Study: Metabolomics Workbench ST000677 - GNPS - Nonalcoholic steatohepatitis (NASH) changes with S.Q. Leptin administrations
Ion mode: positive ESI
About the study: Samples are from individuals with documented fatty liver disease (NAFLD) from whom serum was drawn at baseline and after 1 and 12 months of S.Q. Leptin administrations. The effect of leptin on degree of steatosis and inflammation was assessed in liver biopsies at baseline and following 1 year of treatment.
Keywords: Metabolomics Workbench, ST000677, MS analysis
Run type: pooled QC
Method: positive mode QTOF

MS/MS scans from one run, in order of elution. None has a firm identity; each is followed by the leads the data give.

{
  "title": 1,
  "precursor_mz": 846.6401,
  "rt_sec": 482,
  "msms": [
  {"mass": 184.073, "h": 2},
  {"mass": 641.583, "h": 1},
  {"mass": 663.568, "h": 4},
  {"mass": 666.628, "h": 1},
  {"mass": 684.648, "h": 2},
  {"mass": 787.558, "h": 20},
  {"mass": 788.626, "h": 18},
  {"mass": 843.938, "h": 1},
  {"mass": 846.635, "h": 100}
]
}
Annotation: Ion C48H90NNaO7P+, likely [M+Na]+ of C48H90NO7P; structure open. (p = 0.89).
Peaks: m/z 787.558 C45H81NaO7P+ (loss of C3H9N); m/z 846.635 C48H90NNaO7P+ precursor

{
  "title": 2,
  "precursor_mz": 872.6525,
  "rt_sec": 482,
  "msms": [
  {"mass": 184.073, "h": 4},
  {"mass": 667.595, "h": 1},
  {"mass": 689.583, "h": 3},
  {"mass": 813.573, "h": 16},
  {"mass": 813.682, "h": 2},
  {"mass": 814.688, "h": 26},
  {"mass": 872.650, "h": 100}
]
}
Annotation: Ion formula C50H92NNaO7P+; adduct and structure open.

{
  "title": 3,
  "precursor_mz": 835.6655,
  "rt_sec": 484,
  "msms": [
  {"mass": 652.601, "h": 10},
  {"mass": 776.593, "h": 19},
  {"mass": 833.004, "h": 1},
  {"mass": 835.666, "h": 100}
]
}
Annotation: Probably SM 42:2;O2, C47H93N2O6P, as [M+Na]+. (p = 0.82).
Peaks: m/z 776.593 C44H84NNaO6P+ (loss of C3H9N); m/z 835.666 C47H93N2NaO6P+ precursor

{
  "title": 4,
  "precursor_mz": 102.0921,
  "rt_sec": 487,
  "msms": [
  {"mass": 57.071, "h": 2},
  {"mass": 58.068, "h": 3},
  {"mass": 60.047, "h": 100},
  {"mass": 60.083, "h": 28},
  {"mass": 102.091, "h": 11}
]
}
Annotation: Ion formula probably C5H12NO+. Much of the strong signal is not assigned to this ion.

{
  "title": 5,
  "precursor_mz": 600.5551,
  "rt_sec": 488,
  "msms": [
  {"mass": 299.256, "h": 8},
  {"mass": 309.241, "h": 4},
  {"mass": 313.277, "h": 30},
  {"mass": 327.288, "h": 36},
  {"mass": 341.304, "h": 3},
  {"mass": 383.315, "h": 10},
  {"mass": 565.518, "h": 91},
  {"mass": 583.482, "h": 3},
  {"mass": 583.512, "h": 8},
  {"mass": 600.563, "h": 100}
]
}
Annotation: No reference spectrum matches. Candidate ion formulas, none certain: C36H74NO5+ (67% of fragment height). If C36H74NO5+: fragments: 565.518 C36H69O4+, 327.288 C20H39O3+, 309.241 C19H33O3+, 299.256 C18H35O3+. Losses from the precursor: H2O + NH3 to 565.518.

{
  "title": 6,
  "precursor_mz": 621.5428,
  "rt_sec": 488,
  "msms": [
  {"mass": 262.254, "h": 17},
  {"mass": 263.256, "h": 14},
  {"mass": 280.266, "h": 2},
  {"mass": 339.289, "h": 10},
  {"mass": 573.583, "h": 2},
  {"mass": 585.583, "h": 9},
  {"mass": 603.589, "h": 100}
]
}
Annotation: Ion formula probably C39H73O5+. Much of the strong signal is not assigned to this ion.

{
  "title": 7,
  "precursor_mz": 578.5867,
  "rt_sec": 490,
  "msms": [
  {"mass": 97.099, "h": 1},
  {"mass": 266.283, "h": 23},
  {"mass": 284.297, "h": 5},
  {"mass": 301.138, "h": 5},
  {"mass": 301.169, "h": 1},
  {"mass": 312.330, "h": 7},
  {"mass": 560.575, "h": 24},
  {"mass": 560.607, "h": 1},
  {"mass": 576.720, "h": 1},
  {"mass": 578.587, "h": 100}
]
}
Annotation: Ion formula probably C38H76NO2+. This ion alone may not settle the call. (p = 0.54).
Peaks: m/z 266.283 C18H36N+; m/z 560.575 C38H74NO+ (loss of H2O); m/z 578.587 C38H76NO2+ precursor

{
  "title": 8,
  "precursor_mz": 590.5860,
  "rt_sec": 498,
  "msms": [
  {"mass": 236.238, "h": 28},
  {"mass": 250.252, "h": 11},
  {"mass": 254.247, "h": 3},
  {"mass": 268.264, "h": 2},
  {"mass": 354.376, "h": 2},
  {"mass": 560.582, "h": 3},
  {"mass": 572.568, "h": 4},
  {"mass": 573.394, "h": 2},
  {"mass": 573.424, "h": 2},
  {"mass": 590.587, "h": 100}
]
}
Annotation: A weak lead: Cer 39:1;O2, C39H77NO3, [M+H-H2O]+. This scan alone may not settle the call. (p = 0.52).
Peaks: m/z 236.238 C16H30N+; m/z 250.252 C17H32N+; m/z 254.247 C16H32NO+; m/z 268.264 C17H34NO+; m/z 590.587 C39H76NO2+ precursor

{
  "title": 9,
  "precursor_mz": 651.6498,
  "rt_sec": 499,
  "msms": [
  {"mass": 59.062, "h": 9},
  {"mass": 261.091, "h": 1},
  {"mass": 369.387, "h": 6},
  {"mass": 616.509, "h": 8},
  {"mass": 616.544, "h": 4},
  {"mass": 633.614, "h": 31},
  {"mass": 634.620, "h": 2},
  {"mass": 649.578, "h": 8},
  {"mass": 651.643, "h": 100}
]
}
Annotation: Reads as inorganic or metal-containing ion. (p = 0.80)

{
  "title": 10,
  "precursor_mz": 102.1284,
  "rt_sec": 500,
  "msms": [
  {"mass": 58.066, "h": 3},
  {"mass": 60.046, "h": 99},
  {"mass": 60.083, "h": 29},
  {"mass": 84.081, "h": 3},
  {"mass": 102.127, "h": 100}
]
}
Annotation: Ion formula probably C6H16N+.

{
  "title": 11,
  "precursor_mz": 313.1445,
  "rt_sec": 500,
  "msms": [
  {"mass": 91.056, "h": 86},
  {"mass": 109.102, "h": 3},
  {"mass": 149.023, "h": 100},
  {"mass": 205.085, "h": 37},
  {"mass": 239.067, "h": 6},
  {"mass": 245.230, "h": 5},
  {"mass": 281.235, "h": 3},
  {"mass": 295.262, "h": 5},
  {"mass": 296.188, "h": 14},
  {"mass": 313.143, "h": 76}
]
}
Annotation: [M+H]+ of C19H20O4; probably Benzyl butyl phthalate, CCCCOC(=O)c1ccccc1C(=O)OCc1ccccc1 or a near isomer. This scan alone may not settle the call. (p = 0.74).
Candidates for C19H20O4 [M+H]+, with the chance of each: Benzyl butyl phthalate, CCCCOC(=O)c1ccccc1C(=O)OCc1ccccc1 74%; other 26%
Peaks: m/z 149.023 C8H5O3+; m/z 205.085 C12H13O3+; m/z 313.143 C19H21O4+ precursor

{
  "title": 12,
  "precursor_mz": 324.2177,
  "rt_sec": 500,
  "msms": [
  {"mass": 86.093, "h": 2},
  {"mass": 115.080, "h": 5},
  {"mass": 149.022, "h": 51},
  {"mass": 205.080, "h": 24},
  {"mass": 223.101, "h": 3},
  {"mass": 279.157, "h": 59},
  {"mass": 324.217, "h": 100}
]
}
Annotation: Ion formula probably C18H30NO4+. The call may need more than this one scan. (p = 0.67).
Candidates for C18H26O4 [M+NH4]+, with the chance of each: Dipentyl phthalate, CCCCCOC(=O)c1ccccc1C(=O)OCCCCC 24%; other 76%
Peaks: m/z 149.022 C8H5O3+; m/z 279.157 C16H23O4+ (loss of C2H7N); m/z 324.217 C18H30NO4+ precursor

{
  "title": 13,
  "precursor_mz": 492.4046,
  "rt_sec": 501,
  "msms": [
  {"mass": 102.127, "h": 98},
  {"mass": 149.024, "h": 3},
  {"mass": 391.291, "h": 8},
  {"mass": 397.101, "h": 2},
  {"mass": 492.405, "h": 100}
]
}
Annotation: Ion formula probably C30H54NO4+. (p = 0.75).
Peaks: m/z 102.127 C6H16N+; m/z 492.405 C30H54NO4+ precursor

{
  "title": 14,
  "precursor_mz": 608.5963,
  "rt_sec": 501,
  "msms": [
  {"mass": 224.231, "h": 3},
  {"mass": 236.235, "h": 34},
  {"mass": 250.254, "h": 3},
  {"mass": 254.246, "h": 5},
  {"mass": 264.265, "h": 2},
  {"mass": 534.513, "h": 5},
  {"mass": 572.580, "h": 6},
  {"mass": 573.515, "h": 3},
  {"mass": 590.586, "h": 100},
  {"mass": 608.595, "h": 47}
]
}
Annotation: A weak lead: Cer 39:1;O2, C39H77NO3, [M+H]+. (p = 0.62).
Peaks: m/z 236.235 C16H30N+; m/z 254.246 C16H32NO+; m/z 572.580 C39H74NO+ (loss of 2 H2O); m/z 590.586 C39H76NO2+ (loss of H2O); m/z 608.595 C39H78NO3+ precursor

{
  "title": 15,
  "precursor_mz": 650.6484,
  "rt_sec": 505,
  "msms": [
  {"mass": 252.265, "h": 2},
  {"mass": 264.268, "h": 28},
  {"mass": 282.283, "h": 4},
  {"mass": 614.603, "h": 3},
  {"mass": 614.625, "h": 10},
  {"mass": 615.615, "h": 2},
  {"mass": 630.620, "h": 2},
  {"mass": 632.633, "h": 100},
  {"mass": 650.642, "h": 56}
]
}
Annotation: Ion C42H84NO3+, likely [M+H]+ of C42H83NO3; structure open. Likely class: Sphingolipids. This scan alone may not settle the call. (p = 0.83).
Peaks: m/z 264.268 C18H34N+; m/z 614.625 C42H80NO+ (loss of 2 H2O); m/z 632.633 C42H82NO2+ (loss of H2O); m/z 650.642 C42H84NO3+ precursor

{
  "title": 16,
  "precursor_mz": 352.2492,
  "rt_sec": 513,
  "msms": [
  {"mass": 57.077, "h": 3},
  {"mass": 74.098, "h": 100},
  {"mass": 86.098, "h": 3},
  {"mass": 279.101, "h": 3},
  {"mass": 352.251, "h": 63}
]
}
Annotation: Ion formula probably C20H34NO4+. This scan alone may not settle the call.

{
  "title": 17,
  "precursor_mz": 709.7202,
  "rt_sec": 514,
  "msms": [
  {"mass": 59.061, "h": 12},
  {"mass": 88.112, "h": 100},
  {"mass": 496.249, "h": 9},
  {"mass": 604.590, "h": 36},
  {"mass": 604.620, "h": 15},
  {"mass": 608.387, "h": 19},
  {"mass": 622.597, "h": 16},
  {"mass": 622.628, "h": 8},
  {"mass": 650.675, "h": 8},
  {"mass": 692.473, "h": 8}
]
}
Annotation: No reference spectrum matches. Candidate ion formulas, none certain: C45H93N2O3+ (36% of fragment height). Low-mass fragments fit 88.112 C5H14N+, 59.061 C2H7N2+.

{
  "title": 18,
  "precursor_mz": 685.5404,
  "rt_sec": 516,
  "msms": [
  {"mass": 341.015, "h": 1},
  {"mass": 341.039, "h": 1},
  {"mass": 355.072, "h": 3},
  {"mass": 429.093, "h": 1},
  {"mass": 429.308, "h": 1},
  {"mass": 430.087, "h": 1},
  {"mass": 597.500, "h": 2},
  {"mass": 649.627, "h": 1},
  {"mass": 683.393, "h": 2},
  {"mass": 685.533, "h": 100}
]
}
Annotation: Ion formula probably C41H74NaO6+. This scan alone may not settle the call.

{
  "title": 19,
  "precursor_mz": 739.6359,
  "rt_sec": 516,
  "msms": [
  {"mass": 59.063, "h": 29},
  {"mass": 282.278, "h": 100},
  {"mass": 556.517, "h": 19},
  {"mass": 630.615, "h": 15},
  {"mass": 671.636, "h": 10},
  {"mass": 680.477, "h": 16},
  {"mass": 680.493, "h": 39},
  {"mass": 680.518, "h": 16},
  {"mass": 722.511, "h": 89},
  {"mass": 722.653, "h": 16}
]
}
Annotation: Ion formula C47H83N2O4+; adduct and structure open. This ion alone may not settle the call.

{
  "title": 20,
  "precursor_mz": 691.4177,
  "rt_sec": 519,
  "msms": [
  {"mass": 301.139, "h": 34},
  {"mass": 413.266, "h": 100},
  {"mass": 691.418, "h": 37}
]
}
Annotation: Ion formula probably C40H60NaO8+. This scan alone may not settle the call. (p = 0.82).
Peaks: m/z 301.139 C16H22NaO4+; m/z 691.418 C40H60NaO8+ precursor

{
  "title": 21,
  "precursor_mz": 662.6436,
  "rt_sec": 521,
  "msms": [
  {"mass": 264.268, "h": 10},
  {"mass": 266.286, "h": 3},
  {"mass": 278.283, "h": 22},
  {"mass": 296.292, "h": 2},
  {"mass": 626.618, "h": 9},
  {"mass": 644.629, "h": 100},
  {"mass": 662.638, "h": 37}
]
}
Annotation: A weak lead: Cer 43:2;O2, C43H83NO3, [M+H]+. (p = 0.59).
Peaks: m/z 264.268 C18H34N+; m/z 278.283 C19H36N+; m/z 644.629 C43H82NO2+ (loss of H2O); m/z 662.638 C43H84NO3+ precursor

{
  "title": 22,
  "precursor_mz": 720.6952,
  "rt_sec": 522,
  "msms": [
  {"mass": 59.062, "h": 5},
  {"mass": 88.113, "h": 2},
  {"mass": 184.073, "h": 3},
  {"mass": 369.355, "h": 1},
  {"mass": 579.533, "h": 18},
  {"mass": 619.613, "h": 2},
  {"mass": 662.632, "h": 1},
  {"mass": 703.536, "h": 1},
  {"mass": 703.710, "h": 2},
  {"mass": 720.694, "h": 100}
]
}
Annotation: Ion formula probably C48H91NNaO+. This scan alone may not settle the call. (p = 0.74).
Peaks: m/z 579.533 C38H70NNaO+•; m/z 720.694 C48H91NNaO+ precursor

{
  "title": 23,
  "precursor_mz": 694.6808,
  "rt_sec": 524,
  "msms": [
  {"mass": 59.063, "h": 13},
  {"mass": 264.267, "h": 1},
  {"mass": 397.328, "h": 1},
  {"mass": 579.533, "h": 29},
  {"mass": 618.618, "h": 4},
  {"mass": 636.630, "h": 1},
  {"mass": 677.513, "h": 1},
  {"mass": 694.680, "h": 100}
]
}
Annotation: Reads as inorganic or metal-containing ion. (p = 0.80)

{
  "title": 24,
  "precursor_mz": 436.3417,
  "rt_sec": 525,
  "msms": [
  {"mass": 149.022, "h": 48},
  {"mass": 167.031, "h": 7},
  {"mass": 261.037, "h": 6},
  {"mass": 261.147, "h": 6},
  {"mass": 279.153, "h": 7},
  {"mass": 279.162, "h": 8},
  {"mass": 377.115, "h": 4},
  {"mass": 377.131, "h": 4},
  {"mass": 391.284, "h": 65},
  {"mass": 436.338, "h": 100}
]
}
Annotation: Ion formula C26H46NO4+; adduct and structure open. This scan alone may not settle the call.

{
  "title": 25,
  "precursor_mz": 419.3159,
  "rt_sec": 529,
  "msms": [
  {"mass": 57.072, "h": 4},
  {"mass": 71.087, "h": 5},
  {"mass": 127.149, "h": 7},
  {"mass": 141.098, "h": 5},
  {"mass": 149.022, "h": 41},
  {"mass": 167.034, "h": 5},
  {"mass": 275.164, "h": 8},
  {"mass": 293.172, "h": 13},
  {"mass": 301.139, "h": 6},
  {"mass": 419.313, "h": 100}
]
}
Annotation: Ion formula probably C26H43O4+. This ion alone may not settle the call. (p = 0.54).
Peaks: m/z 127.149 C9H19+; m/z 149.022 C8H5O3+; m/z 167.034 C8H7O4+; m/z 275.164 C17H23O3+; m/z 293.172 C17H25O4+; m/z 419.313 C26H43O4+ precursor

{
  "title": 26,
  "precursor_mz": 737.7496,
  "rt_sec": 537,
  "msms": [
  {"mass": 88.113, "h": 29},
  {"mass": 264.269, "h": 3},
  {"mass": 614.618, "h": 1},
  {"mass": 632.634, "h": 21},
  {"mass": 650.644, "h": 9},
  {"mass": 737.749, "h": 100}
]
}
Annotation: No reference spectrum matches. Candidate ion formulas, none certain: C47H97N2O3+ (58% of fragment height). Low-mass fragments fit 88.113 C5H14N+.

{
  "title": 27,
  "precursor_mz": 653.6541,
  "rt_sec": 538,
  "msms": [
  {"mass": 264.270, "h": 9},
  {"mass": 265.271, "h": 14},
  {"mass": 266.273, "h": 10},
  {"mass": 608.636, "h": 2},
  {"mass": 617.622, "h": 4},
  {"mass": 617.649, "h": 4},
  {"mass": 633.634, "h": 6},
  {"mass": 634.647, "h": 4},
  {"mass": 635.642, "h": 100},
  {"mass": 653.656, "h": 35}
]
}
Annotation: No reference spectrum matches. Candidate ion formulas, none certain: C41H85N2O3+ (50% of fragment height). The first would be C41H84N2O3 as [M+H]+. If C41H85N2O3+: peaks explained: 635.642 C41H83N2O2+, 264.270 C18H34N+. Losses from the precursor: H2O to 635.642.

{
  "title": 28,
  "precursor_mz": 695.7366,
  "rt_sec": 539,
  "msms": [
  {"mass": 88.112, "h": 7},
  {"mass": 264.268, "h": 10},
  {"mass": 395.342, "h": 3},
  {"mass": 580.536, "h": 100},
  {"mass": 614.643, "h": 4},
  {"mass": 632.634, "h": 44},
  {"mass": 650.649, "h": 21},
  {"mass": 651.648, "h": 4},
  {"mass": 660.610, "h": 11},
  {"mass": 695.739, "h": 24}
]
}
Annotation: Reads as inorganic or metal-containing ion. (p = 0.80)

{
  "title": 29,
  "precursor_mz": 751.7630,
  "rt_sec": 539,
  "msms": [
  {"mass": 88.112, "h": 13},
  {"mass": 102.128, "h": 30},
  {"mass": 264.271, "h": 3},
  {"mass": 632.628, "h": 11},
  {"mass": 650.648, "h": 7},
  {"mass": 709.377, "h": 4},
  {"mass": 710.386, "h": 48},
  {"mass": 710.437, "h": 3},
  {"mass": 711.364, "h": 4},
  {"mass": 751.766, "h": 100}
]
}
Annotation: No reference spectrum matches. Formula: undetermined. Low-mass fragments fit 102.128 C6H16N+, 88.112 C5H14N+.

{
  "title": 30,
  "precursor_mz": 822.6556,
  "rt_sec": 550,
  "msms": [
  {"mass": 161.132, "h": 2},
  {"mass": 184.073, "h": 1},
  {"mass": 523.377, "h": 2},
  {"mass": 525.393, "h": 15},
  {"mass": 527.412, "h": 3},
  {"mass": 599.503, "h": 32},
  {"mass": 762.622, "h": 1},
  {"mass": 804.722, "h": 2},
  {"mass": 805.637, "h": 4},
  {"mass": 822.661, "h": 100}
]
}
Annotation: Ion C52H88NO6+, likely [M+NH4]+ of C52H84O6; structure open. (p = 0.88).
Peaks: m/z 161.132 C12H17+; m/z 523.377 C34H51O4+; m/z 525.393 C34H53O4+; m/z 527.412 C34H55O4+; m/z 599.503 C39H67O4+; m/z 805.637 C52H85O6+ (loss of NH3); m/z 822.661 C52H88NO6+ precursor

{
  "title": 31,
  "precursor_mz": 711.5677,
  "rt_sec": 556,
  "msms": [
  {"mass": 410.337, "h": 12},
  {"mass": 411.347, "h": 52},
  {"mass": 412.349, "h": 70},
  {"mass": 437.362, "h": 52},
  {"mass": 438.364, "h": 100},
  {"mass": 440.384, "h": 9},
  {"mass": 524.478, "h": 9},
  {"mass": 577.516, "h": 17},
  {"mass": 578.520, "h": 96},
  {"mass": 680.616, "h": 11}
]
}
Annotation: Ion formula probably C47H76NaO3+. This ion alone may not settle the call.

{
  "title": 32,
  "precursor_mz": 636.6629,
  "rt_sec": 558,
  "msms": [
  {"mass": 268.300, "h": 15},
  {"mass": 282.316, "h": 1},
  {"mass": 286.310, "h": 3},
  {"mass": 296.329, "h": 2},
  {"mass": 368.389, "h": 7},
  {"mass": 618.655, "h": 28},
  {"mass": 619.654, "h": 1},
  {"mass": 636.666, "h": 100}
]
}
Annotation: Tentatively N-[(2S,3R)-3-hydroxyoctadecan-2-yl]tetracosanamide, CCCCCCCCCCCCCCCCCCCCCCCC(=O)NC(C)C(O)CCCCCCCCCCCCCCC or a related isomer (C42H85NO2, [M+H]+). (p = 0.53).
Candidates for C42H85NO2 [M+H]+, with the chance of each: N-[(2S,3R)-3-hydroxyoctadecan-2-yl]tetracosanamide, CCCCCCCCCCCCCCCCCCCCCCCC(=O)NC(C)C(O)CCCCCCCCCCCCCCC 53%; N-(1-hydroxyoctadecan-2-yl)tetracosanamide, CCCCCCCCCCCCCCCCCCCCCCCC(=O)NC(CO)CCCCCCCCCCCCCCCC 5%; other 42%
Peaks: m/z 268.300 C18H38N+; m/z 282.316 C19H40N+; m/z 286.310 C18H40NO+; m/z 296.329 C20H42N+; m/z 368.389 C24H50NO+; m/z 618.655 C42H84NO+ (loss of H2O); m/z 636.666 C42H86NO2+ precursor

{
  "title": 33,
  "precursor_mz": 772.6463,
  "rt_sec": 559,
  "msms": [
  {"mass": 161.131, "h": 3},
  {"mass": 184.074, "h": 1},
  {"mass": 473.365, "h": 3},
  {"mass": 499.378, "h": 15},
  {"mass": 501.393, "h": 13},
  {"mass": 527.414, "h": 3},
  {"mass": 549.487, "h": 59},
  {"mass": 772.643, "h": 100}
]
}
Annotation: Ion formula probably C48H86NO6+.
Peaks: m/z 473.365 C30H49O4+; m/z 499.378 C32H51O4+; m/z 501.393 C32H53O4+; m/z 549.487 C35H65O4+; m/z 772.643 C48H86NO6+ precursor

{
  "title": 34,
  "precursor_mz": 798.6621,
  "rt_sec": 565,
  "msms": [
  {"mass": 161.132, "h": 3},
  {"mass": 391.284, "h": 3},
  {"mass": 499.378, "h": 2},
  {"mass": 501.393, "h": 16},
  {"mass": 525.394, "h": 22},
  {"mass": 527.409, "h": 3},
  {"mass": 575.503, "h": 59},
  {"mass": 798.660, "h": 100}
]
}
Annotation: Ion formula probably C50H88NO6+.
Peaks: m/z 161.132 C12H17+; m/z 391.284 C24H39O4+; m/z 501.393 C32H53O4+; m/z 525.394 C34H53O4+; m/z 527.409 C34H55O4+; m/z 575.503 C37H67O4+; m/z 798.660 C50H88NO6+ precursor
